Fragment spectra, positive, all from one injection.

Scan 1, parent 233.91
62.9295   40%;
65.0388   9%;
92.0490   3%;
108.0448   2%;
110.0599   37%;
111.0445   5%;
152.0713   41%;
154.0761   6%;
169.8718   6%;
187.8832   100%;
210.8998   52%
Likely inorganic or metal-containing ion. This scan alone may not settle the call. Estimated probability 0.78. RT = 7.1 min

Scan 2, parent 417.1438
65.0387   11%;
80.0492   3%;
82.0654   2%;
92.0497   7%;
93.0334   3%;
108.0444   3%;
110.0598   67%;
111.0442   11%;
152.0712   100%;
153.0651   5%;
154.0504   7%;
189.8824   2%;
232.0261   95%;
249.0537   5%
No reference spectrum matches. Formula: undetermined. Small ions: 154.0504 C7H8NO3+, 111.0442 C6H7O2+, 110.0598 C6H8NO+, 92.0497 C6H6N+, 65.0387 C5H5+. RT = 7.1 min

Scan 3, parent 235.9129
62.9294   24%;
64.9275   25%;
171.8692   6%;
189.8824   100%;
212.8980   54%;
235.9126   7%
Likely inorganic or metal-containing ion. Estimated probability 0.80. RT = 7.1 min

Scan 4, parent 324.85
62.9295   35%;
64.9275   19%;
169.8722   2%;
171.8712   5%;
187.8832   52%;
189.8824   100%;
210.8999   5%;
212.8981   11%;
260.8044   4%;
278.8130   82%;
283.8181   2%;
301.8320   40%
Likely inorganic or metal-containing ion. Estimated probability 0.80. RT = 7.1 min

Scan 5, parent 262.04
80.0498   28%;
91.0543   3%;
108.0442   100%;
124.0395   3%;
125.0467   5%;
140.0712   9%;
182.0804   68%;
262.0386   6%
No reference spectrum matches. Formula: undetermined. Small ions: 80.0498 C5H6N+. RT = 7.1 min

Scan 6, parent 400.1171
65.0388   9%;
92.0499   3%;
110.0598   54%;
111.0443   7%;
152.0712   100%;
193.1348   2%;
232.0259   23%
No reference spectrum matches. Formula: undetermined. Small ions: 111.0443 C6H7O2+, 110.0598 C6H8NO+, 65.0388 C5H5+. RT = 7.1 min

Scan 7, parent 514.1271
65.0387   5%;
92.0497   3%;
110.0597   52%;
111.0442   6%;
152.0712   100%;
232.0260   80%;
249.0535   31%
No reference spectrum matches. Formula: undetermined. Small ions: 152.0712 C8H10NO2+, 111.0442 C6H7O2+, 110.0597 C6H8NO+, 65.0387 C5H5+. RT = 7.1 min

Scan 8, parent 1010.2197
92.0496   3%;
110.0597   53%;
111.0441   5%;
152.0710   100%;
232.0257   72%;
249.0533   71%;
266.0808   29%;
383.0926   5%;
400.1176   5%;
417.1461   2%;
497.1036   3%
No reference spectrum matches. Formula: undetermined. Small ions: 152.0710 C8H10NO2+, 110.0597 C6H8NO+. RT = 7.1 min

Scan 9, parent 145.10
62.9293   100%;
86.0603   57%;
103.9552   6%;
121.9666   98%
Likely inorganic or metal-containing ion. Estimated probability 0.80. RT = 7.1 min

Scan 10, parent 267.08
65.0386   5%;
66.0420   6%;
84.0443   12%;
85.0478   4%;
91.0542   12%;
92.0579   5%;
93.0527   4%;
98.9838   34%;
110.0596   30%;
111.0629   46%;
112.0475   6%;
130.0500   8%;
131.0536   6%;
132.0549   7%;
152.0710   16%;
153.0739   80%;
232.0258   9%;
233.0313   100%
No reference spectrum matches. Formula: undetermined. Small ions: 152.0710 C8H10NO2+, 130.0500 C5H8NO3+, 110.0596 C6H8NO+, 91.0542 C7H7+, 84.0443 C4H6NO+. RT = 7.2 min

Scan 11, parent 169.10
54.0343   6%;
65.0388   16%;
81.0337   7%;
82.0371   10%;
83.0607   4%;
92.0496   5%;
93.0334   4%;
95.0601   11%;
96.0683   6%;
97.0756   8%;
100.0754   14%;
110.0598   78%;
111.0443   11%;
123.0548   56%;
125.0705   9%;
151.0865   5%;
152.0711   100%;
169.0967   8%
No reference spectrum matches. Formula: undetermined. Small ions: 65.0388 C5H5+. RT = 7.2 min

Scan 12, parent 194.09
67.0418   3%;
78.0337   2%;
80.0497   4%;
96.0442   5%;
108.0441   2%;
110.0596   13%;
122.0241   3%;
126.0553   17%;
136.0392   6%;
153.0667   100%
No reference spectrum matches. Formula: undetermined. Small ions: 126.0553 C6H8NO2+, 110.0596 C6H8NO+. RT = 7.2 min

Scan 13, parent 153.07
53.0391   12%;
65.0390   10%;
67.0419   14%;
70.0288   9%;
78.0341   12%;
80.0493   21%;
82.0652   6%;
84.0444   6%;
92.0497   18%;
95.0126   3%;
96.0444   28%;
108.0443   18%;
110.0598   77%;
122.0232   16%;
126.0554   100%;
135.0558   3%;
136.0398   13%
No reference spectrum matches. Formula: undetermined. RT = 7.2 min

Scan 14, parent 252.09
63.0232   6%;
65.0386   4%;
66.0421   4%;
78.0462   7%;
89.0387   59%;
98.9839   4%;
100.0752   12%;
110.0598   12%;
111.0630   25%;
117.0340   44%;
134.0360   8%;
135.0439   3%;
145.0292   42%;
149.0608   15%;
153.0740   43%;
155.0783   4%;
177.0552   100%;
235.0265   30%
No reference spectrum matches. Formula: undetermined. Small ions: 110.0598 C6H8NO+, 89.0387 C7H5+, 63.0232 C5H3+. RT = 7.2 min

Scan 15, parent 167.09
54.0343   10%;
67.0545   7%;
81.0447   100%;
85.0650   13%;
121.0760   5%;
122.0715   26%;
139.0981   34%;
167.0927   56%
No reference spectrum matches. Formula: undetermined. Small ions: 67.0545 C5H7+, 54.0343 C3H4N+. RT = 7.2 min

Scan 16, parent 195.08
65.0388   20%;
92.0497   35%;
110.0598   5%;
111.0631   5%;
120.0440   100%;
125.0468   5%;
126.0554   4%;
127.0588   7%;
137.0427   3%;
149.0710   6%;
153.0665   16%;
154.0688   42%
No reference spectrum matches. Formula: undetermined. Small ions: 65.0388 C5H5+. RT = 7.2 min

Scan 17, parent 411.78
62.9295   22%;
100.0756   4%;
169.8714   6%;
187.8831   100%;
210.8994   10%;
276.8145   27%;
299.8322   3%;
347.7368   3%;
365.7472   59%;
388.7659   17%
Likely inorganic or metal-containing ion. Estimated probability 0.80. RT = 7.2 min

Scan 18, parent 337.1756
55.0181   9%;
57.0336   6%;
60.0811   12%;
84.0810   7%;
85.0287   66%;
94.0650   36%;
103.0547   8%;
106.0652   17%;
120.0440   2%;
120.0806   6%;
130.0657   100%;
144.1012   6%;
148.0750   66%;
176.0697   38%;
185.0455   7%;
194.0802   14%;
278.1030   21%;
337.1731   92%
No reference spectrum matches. Formula: undetermined. Small ions: 120.0806 C8H10N+, 106.0652 C7H8N+, 103.0547 C8H7+, 94.0650 C6H8N+, 85.0287 C4H5O2+, 84.0810 C5H10N+, 60.0811 C3H10N+, 57.0336 C3H5O+, 55.0181 C3H3O+. Commonly read as 85.0287 (the acylcarnitine marker), though other structures fit. RT = 7.2 min

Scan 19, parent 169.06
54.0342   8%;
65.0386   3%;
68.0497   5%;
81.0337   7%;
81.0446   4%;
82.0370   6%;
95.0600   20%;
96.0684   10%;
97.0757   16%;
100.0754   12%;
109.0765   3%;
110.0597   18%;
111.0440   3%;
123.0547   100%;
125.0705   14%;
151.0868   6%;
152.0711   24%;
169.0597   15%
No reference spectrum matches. Formula: undetermined. Small ions: 125.0705 C6H9N2O+, 110.0597 C6H8NO+, 100.0754 C5H10NO+, 97.0757 C5H9N2+, 95.0600 C5H7N2+, 81.0337 C5H5O+, 68.0497 C4H6N+, 54.0342 C3H4N+. RT = 7.2 min

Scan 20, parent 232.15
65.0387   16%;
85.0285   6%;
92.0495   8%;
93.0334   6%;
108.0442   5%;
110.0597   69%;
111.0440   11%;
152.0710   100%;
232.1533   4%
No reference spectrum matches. Formula: undetermined. RT = 7.2 min

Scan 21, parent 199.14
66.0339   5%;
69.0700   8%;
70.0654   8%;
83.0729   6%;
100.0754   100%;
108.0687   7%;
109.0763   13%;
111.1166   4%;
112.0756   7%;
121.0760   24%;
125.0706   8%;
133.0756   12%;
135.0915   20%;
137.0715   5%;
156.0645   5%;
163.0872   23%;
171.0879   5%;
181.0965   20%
The ion at 100.0754 would be the monomer if this is a proton-bound dimer. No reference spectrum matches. Formula: undetermined. RT = 7.2 min

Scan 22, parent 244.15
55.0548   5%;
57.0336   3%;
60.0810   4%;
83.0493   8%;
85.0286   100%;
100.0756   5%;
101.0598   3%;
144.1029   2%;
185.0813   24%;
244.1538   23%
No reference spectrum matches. Formula: undetermined. Small ions: 55.0548 C4H7+. RT = 7.2 min

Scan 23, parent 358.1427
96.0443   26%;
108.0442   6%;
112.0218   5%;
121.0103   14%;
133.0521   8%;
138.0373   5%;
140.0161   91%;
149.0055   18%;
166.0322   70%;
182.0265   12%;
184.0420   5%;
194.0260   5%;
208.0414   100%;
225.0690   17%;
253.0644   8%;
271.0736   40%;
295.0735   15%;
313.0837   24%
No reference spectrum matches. Formula: undetermined. Small ions: 108.0442 C6H6NO+, 96.0443 C5H6NO+. RT = 7.2 min

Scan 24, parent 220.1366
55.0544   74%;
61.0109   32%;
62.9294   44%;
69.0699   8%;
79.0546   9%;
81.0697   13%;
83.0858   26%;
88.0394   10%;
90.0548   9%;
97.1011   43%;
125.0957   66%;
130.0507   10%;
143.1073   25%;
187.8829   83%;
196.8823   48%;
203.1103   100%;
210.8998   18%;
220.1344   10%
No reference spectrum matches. Formula: undetermined. Small ions: 97.1011 C7H13+, 90.0548 C3H8NO2+, 88.0394 C3H6NO2+, 83.0858 C6H11+, 69.0699 C5H9+, 55.0544 C4H7+. RT = 7.2 min

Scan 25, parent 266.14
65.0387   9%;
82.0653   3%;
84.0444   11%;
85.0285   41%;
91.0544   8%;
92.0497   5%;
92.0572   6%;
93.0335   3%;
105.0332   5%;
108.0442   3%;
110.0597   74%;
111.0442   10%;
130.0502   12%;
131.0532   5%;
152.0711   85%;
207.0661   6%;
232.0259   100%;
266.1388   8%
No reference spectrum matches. Formula: undetermined. Small ions: 152.0711 C8H10NO2+, 130.0502 C5H8NO3+, 111.0442 C6H7O2+, 110.0597 C6H8NO+, 91.0544 C7H7+, 85.0285 C4H5O2+, 84.0444 C4H6NO+, 65.0387 C5H5+. RT = 7.2 min

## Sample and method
Source: Homo sapiens
MS platform: Q Exactive
Study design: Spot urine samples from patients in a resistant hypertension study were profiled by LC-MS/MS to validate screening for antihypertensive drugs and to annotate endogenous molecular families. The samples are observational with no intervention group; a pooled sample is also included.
Smoking: NonSmoker
Method: pHILIC, Q Exactive, positive mode MS/MS
Clinical group: resistant hypertension patients
Extract: chloroform/methanol/water (1:3:1)
Material: urine
Study: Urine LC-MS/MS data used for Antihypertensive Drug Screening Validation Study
